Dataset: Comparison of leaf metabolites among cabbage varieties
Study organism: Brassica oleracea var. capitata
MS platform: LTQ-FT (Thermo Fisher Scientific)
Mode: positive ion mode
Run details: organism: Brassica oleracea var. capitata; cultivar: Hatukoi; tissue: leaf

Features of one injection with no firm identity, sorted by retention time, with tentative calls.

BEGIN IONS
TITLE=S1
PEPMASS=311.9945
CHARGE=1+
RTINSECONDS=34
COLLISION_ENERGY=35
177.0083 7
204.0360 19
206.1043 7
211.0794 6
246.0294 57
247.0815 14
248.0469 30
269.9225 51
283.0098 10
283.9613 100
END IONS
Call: Reads as inorganic or metal-containing ion. This scan alone may not settle the call. Confidence 0.78.

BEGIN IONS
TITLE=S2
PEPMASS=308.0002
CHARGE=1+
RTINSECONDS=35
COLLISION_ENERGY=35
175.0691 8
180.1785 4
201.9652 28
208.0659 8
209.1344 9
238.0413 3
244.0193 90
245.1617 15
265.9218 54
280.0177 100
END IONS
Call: Reads as inorganic or metal-containing ion. This scan alone may not settle the call. Confidence 0.78.

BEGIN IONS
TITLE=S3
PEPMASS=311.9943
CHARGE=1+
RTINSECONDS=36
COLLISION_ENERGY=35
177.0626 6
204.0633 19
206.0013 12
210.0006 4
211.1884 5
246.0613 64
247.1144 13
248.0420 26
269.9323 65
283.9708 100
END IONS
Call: Reads as inorganic or metal-containing ion. This scan alone may not settle the call. Confidence 0.78.

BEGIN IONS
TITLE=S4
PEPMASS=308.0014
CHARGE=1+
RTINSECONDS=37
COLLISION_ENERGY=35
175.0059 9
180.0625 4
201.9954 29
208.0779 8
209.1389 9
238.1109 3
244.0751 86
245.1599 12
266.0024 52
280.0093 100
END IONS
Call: Reads as inorganic or metal-containing ion. This scan alone may not settle the call. Confidence 0.78.

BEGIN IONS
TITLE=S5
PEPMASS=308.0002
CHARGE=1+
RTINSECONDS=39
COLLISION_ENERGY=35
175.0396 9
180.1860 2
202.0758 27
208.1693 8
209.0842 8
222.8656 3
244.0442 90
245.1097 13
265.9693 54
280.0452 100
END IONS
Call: Reads as inorganic or metal-containing ion. This scan alone may not settle the call. Confidence 0.78.

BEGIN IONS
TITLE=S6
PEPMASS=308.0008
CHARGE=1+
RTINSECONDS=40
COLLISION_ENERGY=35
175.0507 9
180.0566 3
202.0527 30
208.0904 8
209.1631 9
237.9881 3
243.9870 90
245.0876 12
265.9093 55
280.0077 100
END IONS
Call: Reads as inorganic or metal-containing ion. This scan alone may not settle the call. Confidence 0.78.

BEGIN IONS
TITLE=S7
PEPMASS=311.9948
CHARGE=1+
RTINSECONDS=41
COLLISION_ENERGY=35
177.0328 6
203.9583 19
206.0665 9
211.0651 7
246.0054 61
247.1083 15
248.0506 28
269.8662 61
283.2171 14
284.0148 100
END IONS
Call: Reads as inorganic or metal-containing ion. This scan alone may not settle the call. Confidence 0.78.

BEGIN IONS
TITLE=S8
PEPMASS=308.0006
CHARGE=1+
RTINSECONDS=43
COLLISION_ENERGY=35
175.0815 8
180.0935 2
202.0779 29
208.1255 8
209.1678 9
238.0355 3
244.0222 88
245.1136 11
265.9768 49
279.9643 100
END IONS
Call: Reads as inorganic or metal-containing ion. Confidence 0.80.

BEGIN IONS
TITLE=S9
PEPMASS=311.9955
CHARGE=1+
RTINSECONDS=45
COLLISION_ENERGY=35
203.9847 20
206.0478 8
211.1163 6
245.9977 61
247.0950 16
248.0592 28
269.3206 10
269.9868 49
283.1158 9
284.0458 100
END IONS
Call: Reads as inorganic or metal-containing ion. This scan alone may not settle the call. Confidence 0.78.

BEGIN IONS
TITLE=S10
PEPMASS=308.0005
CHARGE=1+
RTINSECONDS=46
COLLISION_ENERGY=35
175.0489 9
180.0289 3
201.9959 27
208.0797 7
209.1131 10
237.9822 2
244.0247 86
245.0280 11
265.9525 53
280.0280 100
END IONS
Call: Reads as inorganic or metal-containing ion. This scan alone may not settle the call. Confidence 0.78.

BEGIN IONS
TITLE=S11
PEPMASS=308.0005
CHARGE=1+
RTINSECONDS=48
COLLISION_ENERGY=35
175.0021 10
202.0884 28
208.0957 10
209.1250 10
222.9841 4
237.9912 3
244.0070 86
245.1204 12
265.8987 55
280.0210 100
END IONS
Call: Reads as inorganic or metal-containing ion. This scan alone may not settle the call. Confidence 0.78.

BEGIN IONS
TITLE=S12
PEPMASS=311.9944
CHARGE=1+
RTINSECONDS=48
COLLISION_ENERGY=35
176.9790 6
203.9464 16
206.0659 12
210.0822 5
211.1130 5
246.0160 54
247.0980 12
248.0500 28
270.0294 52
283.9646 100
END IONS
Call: Reads as inorganic or metal-containing ion. This scan alone may not settle the call. Confidence 0.78.

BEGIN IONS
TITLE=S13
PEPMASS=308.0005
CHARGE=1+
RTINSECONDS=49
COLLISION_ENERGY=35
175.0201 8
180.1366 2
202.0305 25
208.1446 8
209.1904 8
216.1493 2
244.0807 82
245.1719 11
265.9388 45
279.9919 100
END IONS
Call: Reads as inorganic or metal-containing ion. This scan alone may not settle the call. Confidence 0.78.

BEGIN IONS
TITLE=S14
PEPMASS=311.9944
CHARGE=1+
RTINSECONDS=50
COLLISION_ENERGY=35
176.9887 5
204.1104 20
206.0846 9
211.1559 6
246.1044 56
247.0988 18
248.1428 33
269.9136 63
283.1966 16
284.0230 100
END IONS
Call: Reads as inorganic or metal-containing ion. This scan alone may not settle the call. Confidence 0.78.

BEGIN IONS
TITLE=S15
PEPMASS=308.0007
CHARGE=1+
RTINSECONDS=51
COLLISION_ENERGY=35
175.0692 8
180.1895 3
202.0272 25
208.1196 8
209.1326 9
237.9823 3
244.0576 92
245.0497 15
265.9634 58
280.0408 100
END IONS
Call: Reads as inorganic or metal-containing ion. This scan alone may not settle the call. Confidence 0.78.
